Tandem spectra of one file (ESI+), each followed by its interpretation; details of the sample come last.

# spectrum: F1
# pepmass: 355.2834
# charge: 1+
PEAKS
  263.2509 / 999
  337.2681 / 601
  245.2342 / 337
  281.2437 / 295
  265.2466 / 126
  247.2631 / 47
Best ion formula, uncertain: C21H39O4+. This scan alone may not settle the call. Some main peaks are unassigned, so the spectrum may be mixed. RT 507 s.

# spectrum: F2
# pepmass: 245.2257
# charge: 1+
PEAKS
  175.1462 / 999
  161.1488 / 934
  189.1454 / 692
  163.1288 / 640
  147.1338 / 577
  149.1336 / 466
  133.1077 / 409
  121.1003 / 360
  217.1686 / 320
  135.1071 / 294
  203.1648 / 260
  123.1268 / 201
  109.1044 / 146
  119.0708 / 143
The ion is C18H29+. May be an in-source fragment. Some main peaks are unassigned, so the spectrum may be mixed. RT 509 s.

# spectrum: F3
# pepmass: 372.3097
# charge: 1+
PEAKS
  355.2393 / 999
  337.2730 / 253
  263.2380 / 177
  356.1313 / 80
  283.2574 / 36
The ion is C21H42NO4+. Some main peaks are unassigned, so the spectrum may be mixed. RT 510 s.

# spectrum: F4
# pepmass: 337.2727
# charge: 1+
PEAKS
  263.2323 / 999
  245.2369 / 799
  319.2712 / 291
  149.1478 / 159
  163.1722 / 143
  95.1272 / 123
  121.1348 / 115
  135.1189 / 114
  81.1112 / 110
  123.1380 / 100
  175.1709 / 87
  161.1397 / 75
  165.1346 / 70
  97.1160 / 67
Best ion formula, uncertain: C21H37O3+. Some main peaks are unassigned, so the spectrum may be mixed. RT 512 s.

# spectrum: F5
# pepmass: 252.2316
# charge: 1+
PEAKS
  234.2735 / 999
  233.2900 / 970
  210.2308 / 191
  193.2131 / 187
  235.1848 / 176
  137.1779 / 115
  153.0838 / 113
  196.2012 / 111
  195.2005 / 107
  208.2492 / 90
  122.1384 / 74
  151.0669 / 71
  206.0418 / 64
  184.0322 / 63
Best ion formula, uncertain: C16H30NO+. This scan alone may not settle the call. RT 518 s.

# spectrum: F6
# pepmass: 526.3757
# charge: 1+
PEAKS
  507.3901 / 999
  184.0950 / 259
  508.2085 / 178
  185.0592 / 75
Best ion formula, uncertain: C26H55NO7P+. What was isolated is the M+2 isotope of that ion. RT 539 s.

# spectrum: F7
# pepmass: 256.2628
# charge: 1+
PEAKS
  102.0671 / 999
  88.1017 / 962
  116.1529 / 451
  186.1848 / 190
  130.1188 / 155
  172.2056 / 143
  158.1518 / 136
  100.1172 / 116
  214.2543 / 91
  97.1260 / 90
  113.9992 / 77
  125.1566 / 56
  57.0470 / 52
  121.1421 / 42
Best ion formula, uncertain: C16H34NO+. This scan alone may not settle the call. RT 542 s.

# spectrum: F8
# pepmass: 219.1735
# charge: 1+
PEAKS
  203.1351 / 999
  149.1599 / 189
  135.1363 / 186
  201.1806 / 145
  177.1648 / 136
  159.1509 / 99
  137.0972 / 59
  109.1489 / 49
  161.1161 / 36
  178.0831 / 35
Best ion formula, uncertain: C15H23O+. This scan alone may not settle the call. Some main peaks are unassigned, so the spectrum may be mixed. RT 550 s.

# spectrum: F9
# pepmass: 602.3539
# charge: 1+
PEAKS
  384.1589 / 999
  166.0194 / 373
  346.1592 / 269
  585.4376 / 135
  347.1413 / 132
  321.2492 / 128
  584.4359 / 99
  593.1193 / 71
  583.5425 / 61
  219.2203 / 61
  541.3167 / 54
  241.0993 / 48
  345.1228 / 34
The ion is C34H49N3NaO5+. This scan alone may not settle the call. RT 553 s.

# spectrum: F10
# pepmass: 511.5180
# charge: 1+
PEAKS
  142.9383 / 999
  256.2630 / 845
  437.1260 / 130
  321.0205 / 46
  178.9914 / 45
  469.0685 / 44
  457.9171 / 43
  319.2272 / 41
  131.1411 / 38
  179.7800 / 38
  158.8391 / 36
Best ion formula, uncertain: C32H67N2O2+. This scan alone may not settle the call. Some main peaks are unassigned, so the spectrum may be mixed. RT 555 s.

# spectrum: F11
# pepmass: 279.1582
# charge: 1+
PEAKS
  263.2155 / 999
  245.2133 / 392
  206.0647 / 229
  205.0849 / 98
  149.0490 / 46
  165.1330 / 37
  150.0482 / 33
The ion is C16H23O4+. This scan alone may not settle the call. Some main peaks are unassigned, so the spectrum may be mixed. RT 557 s.

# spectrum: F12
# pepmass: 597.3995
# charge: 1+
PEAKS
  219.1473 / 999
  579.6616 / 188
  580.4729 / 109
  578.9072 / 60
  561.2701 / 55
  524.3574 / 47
Best ion formula, uncertain: C34H53N4O5+. This ion alone may not settle the call. RT 558 s.

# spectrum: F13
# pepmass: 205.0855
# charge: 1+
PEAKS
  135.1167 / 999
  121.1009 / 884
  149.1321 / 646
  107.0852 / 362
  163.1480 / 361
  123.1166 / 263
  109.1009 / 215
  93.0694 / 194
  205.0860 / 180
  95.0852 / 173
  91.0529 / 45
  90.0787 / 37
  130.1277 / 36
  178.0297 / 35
The ion is C12H13O3+. RT 560 s.

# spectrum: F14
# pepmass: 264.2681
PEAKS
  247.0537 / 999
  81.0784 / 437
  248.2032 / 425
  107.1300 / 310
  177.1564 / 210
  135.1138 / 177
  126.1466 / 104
Best ion formula, uncertain: C18H34N+. This scan alone may not settle the call. Some main peaks are unassigned, so the spectrum may be mixed. RT 571 s.

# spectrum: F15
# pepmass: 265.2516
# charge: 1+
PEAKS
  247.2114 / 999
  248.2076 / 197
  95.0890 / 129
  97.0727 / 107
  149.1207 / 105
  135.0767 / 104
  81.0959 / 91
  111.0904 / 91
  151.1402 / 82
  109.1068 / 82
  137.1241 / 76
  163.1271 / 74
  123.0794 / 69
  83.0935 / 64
Best ion formula, uncertain: C18H33O+. This scan alone may not settle the call. Some main peaks are unassigned, so the spectrum may be mixed. RT 573 s.

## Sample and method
Source: Homo sapiens
Material: plasma
Method: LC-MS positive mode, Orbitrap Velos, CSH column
Extract: modified Folch chloroform/methanol
Title: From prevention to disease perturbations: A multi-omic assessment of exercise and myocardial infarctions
